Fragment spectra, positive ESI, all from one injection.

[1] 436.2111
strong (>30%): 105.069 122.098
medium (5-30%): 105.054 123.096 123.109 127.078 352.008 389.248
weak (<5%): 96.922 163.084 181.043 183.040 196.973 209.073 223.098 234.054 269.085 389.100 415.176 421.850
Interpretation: By mass alone: 122.098 C8H12N+, 105.054 C4H9O3+. tR 52 s.

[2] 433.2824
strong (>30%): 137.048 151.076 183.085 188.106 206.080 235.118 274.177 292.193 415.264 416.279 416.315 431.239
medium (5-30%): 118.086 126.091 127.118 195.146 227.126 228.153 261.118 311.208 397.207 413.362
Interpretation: Best ion formula, uncertain: C28H37N2O2+. The call may need more than this one scan. tR 297 s.

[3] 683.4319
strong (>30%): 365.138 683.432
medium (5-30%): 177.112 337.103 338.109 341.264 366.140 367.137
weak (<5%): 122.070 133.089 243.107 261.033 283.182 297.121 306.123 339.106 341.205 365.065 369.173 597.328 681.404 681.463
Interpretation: No annotation. tR 385 s.

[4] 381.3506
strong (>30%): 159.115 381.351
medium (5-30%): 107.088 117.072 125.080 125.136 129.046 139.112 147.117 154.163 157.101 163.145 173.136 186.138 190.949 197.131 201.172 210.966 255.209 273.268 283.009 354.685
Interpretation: Best ion formula, uncertain: C28H45+. A better scan would help confirm this. Much of the strong signal is not assigned to this ion. tR 405 s.

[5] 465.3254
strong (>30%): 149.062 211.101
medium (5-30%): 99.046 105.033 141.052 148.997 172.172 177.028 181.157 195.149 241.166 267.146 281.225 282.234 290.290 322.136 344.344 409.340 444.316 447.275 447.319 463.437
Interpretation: Losses from the precursor: H2O to 447.319. By mass alone: 99.046 C5H7O2+. tR 453 s.

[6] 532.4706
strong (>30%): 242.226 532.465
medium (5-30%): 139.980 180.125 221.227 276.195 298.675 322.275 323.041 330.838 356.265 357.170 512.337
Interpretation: Best ion formula, uncertain: C32H63NNaO3+. Another ion of the same compound would help confirm this. tR 558 s.

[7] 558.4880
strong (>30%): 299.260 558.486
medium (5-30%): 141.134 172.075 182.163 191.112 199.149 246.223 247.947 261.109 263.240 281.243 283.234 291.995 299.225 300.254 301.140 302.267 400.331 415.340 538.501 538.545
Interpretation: The ion is C34H65NNaO3+. Another ion of the same compound would help confirm this. tR 562 s.

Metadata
Organism: Homo sapiens
Mass spectrometer: maXis
Preparation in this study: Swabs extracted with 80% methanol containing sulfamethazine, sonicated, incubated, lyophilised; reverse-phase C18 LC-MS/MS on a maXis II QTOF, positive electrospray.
Run details: treatment: decomposition of donor body outdoors; method: reverse phase C18, positive ESI, maXis II; clinical group: deceased; extract: 80% methanol; material: skin swab
Title: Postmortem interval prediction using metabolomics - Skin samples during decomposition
